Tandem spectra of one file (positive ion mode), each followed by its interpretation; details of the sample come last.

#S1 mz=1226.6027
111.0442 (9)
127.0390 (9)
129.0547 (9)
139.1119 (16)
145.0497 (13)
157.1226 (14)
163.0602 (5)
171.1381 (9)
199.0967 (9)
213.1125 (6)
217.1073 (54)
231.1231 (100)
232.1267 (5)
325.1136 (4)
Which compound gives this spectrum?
By mass alone: 171.1381 C10H19O2+, 157.1226 C9H17O2+, 145.0497 C6H9O4+, 139.1119 C9H15O+, 129.0547 C6H9O3+, 127.0390 C6H7O3+, 111.0442 C6H7O2+. RT 6.0 min.

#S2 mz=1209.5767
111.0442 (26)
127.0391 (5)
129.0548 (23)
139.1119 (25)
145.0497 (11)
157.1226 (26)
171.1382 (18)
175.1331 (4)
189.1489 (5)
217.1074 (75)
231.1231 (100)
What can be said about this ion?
By mass alone: 171.1382 C10H19O2+, 157.1226 C9H17O2+, 145.0497 C6H9O4+, 139.1119 C9H15O+, 129.0548 C6H9O3+, 127.0391 C6H7O3+, 111.0442 C6H7O2+. RT 6.1 min.

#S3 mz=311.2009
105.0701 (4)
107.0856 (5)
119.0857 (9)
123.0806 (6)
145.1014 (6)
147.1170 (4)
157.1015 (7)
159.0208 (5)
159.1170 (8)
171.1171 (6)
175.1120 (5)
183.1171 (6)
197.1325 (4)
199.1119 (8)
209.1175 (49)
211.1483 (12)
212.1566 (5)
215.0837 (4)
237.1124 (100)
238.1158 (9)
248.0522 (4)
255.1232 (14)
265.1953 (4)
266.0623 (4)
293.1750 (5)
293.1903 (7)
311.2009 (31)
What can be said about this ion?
Best ion formula, uncertain: C21H27O2+. Much of the strong signal is not assigned to this ion. RT 6.1 min.

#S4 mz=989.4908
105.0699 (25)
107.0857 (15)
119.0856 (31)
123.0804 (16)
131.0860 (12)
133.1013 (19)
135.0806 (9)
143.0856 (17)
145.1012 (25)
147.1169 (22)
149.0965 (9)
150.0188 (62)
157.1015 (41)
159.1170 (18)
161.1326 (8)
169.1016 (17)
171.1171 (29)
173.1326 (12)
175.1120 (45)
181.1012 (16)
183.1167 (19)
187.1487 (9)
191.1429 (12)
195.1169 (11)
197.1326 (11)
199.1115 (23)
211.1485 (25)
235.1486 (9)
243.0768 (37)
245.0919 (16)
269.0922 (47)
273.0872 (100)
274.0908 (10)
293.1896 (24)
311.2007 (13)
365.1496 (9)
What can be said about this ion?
By mass alone: 173.1326 C13H17+, 171.1171 C13H15+, 169.1016 C13H13+, 161.1326 C12H17+, 159.1170 C12H15+, 157.1015 C12H13+, 149.0965 C10H13O+, 147.1169 C11H15+, 145.1012 C11H13+, 143.0856 C11H11+, 135.0806 C9H11O+, 133.1013 C10H13+, 131.0860 C10H11+, 123.0804 C8H11O+, 119.0856 C9H11+, 107.0857 C8H11+, 105.0699 C8H9+. RT 6.1 min.

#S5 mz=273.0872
120.0208 (5)
123.0807 (5)
150.0188 (100) C7H4NO3+
167.1071 (5)
169.0862 (7)
237.1857 (6)
245.0927 (15) C13H13N2O3+
253.2208 (14)
273.0866 (13) C14H13N2O4+ (precursor)
What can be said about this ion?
Best ion formula, uncertain: C14H13N2O4+. Confidence 0.54. RT 6.1 min.

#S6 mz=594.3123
101.0598 (11) C5H9O2+
111.0808 (5) C7H11O+
113.0599 (18) C6H9O2+
115.0760 (5) C6H11O2+
119.0704 (7) C5H11O3+
123.0806 (22) C8H11O+
135.8873 (5)
153.0912 (5) C9H13O2+
155.0704 (100) C8H11O3+
157.9029 (5)
169.8248 (5)
173.0811 (21) C8H13O4+
187.0970 (6) C9H15O4+
191.0914 (6) C8H15O5+
205.1074 (13) C9H17O5+
221.9984 (6)
241.1072 (10) C12H17O5+
259.1185 (23) C12H19O6+
291.1441 (7) C13H23O7+
314.2793 (6)
465.4548 (5)
486.0643 (5)
553.2755 (8)
570.2577 (9)
577.2498 (26)
What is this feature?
Best ion formula, uncertain: C27H48NO13+. Confidence 0.51. RT 6.2 min.

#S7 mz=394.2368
100.0395 (22) C4H6NO2+
109.1015 (7) C8H13+
142.0501 (5) C6H8NO3+
143.0858 (4) C11H11+
144.0293 (7)
154.0502 (9) C7H8NO3+
171.1172 (5) C13H15+
173.1327 (5) C13H17+
183.1171 (5) C14H15+
211.1486 (10) C16H19+
213.1643 (5) C16H21+
251.1797 (25) C19H23+
253.1955 (100) C19H25+
254.1986 (8)
267.2109 (6) C20H27+
269.2267 (5) C20H29+
277.1960 (8) C21H25+
295.2059 (9) C21H27O+
376.2277 (53) C25H30NO2+
377.2311 (6)
394.2383 (78) C25H32NO3+ (precursor)
Best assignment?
Best ion formula, uncertain: C25H32NO3+. Confidence 0.85. RT 6.3 min.

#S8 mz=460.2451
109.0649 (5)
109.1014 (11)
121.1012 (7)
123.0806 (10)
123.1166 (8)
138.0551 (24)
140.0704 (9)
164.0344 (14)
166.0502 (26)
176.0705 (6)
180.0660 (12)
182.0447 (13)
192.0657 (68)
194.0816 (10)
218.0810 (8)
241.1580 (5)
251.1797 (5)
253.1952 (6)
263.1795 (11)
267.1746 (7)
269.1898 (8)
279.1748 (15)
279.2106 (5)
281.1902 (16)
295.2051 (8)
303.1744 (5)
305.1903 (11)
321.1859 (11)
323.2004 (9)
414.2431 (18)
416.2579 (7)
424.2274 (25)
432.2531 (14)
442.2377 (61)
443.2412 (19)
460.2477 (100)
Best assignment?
By mass alone: 140.0704 C7H10NO2+, 138.0551 C7H8NO2+, 123.1166 C9H15+, 123.0806 C8H11O+, 121.1012 C9H13+, 109.1014 C8H13+, 109.0649 C7H9O+. RT 6.3 min.

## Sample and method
Source: Lysobacter sp. YR284
Mass spectrometer: Q Exactive
Method: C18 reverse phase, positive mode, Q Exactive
Medium: R2A
Strain: Lysobacter sp. YR284
Extract: methanol-water (1:1)
Material: culture supernatant
Dataset: Populus trees 153 microbial isolates
Accession: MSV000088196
